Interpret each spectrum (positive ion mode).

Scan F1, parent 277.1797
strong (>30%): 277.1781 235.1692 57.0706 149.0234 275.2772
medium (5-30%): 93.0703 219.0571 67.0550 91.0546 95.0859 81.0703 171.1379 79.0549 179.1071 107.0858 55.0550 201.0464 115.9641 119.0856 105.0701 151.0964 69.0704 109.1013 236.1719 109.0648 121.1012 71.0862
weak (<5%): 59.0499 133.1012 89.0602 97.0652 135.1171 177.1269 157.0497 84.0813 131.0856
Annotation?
Losses from the precursor: C2H2O to 235.1692. Tentative formulas, best first: C17H25O3+ 0.68. Assuming C17H25O3+: peaks explained: 235.1692 C15H23O2+, 179.1071 C11H15O2+, 177.1269 C12H17O+, 171.1379 C10H19O2+, 149.0234 C8H5O3+, 135.1171 C10H15+, 133.1012 C10H13+, 131.0856 C10H11+, 121.1012 C9H13+, 119.0856 C9H11+, 109.1013 C8H13+, 109.0648 C7H9O+, 107.0858 C8H11+, 105.0701 C8H9+, 97.0652 C6H9O+, 95.0859 C7H11+, 93.0703 C7H9+, 91.0546 C7H7+, 81.0703 C6H9+, 79.0549 C6H7+, 71.0862 C5H11+, 69.0704 C5H9+, 67.0550 C5H7+, 59.0499 C3H7O+, 57.0706 C4H9+, 55.0550 C4H7+. RT 163 s.

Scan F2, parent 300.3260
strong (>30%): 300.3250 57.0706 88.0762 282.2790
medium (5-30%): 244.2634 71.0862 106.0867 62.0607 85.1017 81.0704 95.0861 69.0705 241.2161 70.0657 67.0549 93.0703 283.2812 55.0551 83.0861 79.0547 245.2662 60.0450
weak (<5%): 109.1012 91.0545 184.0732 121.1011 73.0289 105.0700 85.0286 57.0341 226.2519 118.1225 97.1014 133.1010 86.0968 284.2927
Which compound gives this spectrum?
Losses from the precursor: C4H8 to 244.2634. By mass alone: 118.1225 C6H16NO+, 97.1014 C7H13+, 95.0861 C7H11+, 93.0703 C7H9+, 91.0545 C7H7+, 88.0762 C4H10NO+, 86.0968 C5H12N+, 85.1017 C6H13+, 85.0286 C4H5O2+, 83.0861 C6H11+, 81.0704 C6H9+, 79.0547 C6H7+, 73.0289 C3H5O2+, 71.0862 C5H11+, 70.0657 C4H8N+, 69.0705 C5H9+, 67.0549 C5H7+, 62.0607 C2H8NO+, 60.0450 C2H6NO+, 57.0706 C4H9+, 57.0341 C3H5O+, 55.0551 C4H7+. Possible markers: 70.0657 (proline immonium). RT 167 s.

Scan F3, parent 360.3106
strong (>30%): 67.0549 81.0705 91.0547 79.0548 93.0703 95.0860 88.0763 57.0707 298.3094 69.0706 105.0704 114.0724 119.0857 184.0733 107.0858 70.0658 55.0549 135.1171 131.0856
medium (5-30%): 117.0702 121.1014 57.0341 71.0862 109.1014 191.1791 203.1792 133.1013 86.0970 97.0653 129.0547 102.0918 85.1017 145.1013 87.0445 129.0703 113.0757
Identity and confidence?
Tentative formulas, best first: C20H42NO4+ 0.83. Assuming C20H42NO4+: peaks explained: 191.1791 C14H23+, 145.1013 C11H13+, 135.1171 C10H15+, 133.1013 C10H13+, 131.0856 C10H11+, 129.0703 C10H9+, 129.0547 C6H9O3+, 121.1014 C9H13+, 119.0857 C9H11+, 117.0702 C9H9+, 109.1014 C8H13+, 107.0858 C8H11+, 105.0704 C8H9+, 97.0653 C6H9O+, 95.0860 C7H11+, 93.0703 C7H9+, 91.0547 C7H7+, 87.0445 C4H7O2+, 85.1017 C6H13+, 81.0705 C6H9+, 79.0548 C6H7+, 71.0862 C5H11+, 69.0706 C5H9+, 67.0549 C5H7+, 57.0707 C4H9+, 57.0341 C3H5O+, 55.0549 C4H7+. RT 168 s.

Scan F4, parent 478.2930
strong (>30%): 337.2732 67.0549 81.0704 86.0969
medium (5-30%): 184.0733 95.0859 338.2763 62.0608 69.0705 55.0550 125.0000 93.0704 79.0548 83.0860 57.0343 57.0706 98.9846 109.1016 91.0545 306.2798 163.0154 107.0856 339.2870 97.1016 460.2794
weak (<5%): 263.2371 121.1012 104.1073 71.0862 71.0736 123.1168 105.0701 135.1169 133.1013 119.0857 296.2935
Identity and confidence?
Ion formula probably C23H45NO7P+. Class: Glycerophospholipids. RT 169 s.
Assigned peaks: 55.0550 C4H7+; 57.0343 C3H5O+; 57.0706 C4H9+; 62.0608 C2H8NO+; 67.0549 C5H7+; 69.0705 C5H9+; 71.0862 C5H11+; 79.0548 C6H7+; 81.0704 C6H9+; 83.0860 C6H11+; 86.0969 C5H12N+; 91.0545 C7H7+; 93.0704 C7H9+; 95.0859 C7H11+; 97.1016 C7H13+; 98.9846 H4O4P+; 104.1073 C5H14NO+; 107.0856 C8H11+; 109.1016 C8H13+; 121.1012 C9H13+; 123.1168 C9H15+; 125.0000 C2H6O4P+; 163.0154 C5H8O4P+; 184.0733 C5H15NO4P+; 263.2371 C18H31O+; 306.2798 C20H36NO+ (C3H9O6P lost); 337.2732 C21H37O3+ (C2H8NO4P lost)

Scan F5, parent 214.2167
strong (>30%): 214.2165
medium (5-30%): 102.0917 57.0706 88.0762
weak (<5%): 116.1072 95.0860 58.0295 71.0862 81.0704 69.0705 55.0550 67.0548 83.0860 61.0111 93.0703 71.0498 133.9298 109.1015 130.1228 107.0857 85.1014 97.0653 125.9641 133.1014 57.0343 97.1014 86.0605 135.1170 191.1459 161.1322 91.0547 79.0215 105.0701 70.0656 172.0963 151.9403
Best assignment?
[M+H]+ of C13H27NO; a weak lead is N-methyldodecanamide, CCCCCCCCCCCC(=O)NC or something close to it. Class: Fatty Acyls. RT 173 s.
Assigned peaks: 55.0550 C4H7+ (C9H21NO lost); 57.0343 C3H5O+ (C10H23N lost); 57.0706 C4H9+ (C9H19NO lost); 58.0295 C2H4NO+ (C11H24 lost); 67.0548 C5H7+ (C8H21NO lost); 69.0705 C5H9+ (C8H19NO lost); 70.0656 C4H8N+ (C9H20O lost); 71.0498 C4H7O+ (C9H21N lost); 71.0862 C5H11+ (C8H17NO lost); 81.0704 C6H9+ (C7H19NO lost); 83.0860 C6H11+ (C7H17NO lost); 85.1014 C6H13+ (C7H15NO lost); 86.0605 C4H8NO+ (C9H20 lost); 88.0762 C4H10NO+ (C9H18 lost); 93.0703 C7H9+ (C6H19NO lost); 95.0860 C7H11+ (C6H17NO lost); 97.0653 C6H9O+ (C7H19N lost); 97.1014 C7H13+ (C6H15NO lost); 102.0917 C5H12NO+ (C8H16 lost); 107.0857 C8H11+ (C5H17NO lost); 109.1015 C8H13+ (C5H15NO lost); 116.1072 C6H14NO+ (C7H14 lost); 130.1228 C7H16NO+ (C6H12 lost); 214.2165 C13H28NO+ precursor
Ranked candidates for C13H27NO [M+H]+: N-methyldodecanamide, CCCCCCCCCCCC(=O)NC 0.51; Tridecanamide, CCCCCCCCCCCCC(N)=O 0.09; none of these 0.40

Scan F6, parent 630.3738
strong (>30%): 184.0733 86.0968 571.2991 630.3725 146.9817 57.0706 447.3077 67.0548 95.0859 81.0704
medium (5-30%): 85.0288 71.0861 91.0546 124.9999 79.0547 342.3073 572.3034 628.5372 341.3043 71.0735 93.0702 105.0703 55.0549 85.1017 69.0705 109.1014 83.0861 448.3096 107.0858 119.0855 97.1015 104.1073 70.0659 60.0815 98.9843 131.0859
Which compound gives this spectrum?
Ion formula probably C30H58NNaO9P+. RT 180 s.
Assigned peaks: 55.0549 C4H7+; 57.0706 C4H9+; 60.0815 C3H10N+; 67.0548 C5H7+; 69.0705 C5H9+; 70.0659 C4H8N+; 71.0861 C5H11+; 79.0547 C6H7+; 81.0704 C6H9+; 83.0861 C6H11+; 85.0288 C4H5O2+; 85.1017 C6H13+; 86.0968 C5H12N+; 91.0546 C7H7+; 93.0702 C7H9+; 95.0859 C7H11+; 97.1015 C7H13+; 104.1073 C5H14NO+; 105.0703 C8H9+; 107.0858 C8H11+; 109.1014 C8H13+; 119.0855 C9H11+; 131.0859 C10H11+; 146.9817 C2H5NaO4P+; 447.3077 C25H44NaO5+ (C5H14NO4P lost); 630.3725 C30H58NNaO9P+ precursor

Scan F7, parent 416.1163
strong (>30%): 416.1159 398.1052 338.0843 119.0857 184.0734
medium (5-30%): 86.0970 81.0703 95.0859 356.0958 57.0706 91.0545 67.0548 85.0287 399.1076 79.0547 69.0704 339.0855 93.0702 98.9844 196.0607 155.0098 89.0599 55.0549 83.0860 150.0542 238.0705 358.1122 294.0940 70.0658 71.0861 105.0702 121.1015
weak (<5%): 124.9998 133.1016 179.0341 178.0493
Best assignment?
Losses from the precursor: C2H4O2 to 356.0958. Tentative formulas, best first: C15H23NNaO11+ 0.55; C21H22NO6S+ 0.39. If right, neutral C15H23NO11, [M+Na]+. Assuming C15H23NNaO11+: peaks explained: 398.1052 C15H21NNaO10+, 358.1122 C13H21NNaO9+, 356.0958 C13H19NNaO9+, 338.0843 C13H17NNaO8+, 196.0607 C9H10NO4+, 184.0734 C10H11NNaO+, 179.0341 C9H7O4+, 133.1016 C10H13+, 121.1015 C9H13+, 119.0857 C9H11+, 105.0702 C8H9+, 95.0859 C7H11+, 93.0702 C7H9+, 91.0545 C7H7+, 89.0599 C4H9O2+, 86.0970 C5H12N+, 85.0287 C4H5O2+, 83.0860 C6H11+, 81.0703 C6H9+, 79.0547 C6H7+, 71.0861 C5H11+, 70.0658 C4H8N+, 69.0704 C5H9+, 67.0548 C5H7+, 57.0706 C4H9+, 55.0549 C4H7+. RT 184 s.

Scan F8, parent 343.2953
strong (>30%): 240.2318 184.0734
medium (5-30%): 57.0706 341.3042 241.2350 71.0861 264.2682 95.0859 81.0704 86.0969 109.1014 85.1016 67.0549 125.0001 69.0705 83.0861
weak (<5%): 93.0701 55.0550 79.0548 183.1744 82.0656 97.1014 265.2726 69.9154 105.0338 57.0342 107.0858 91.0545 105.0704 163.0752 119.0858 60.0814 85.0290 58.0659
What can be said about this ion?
By mass alone: 109.1014 C8H13+, 95.0859 C7H11+, 86.0969 C5H12N+, 85.1016 C6H13+, 83.0861 C6H11+, 81.0704 C6H9+, 71.0861 C5H11+, 69.0705 C5H9+, 67.0549 C5H7+, 57.0706 C4H9+. RT 190 s.

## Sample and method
Source: Mus musculus
Acquired on: Q Exactive
Study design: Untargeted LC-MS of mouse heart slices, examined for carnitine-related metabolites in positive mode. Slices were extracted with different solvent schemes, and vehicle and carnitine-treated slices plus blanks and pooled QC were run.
Sample: material: heart slices; latitude and longitude as deposited: 35.19 N, 97.44 W; method: C8 column, positive mode, Q Exactive; extract: methanol-water (1:1)
Study: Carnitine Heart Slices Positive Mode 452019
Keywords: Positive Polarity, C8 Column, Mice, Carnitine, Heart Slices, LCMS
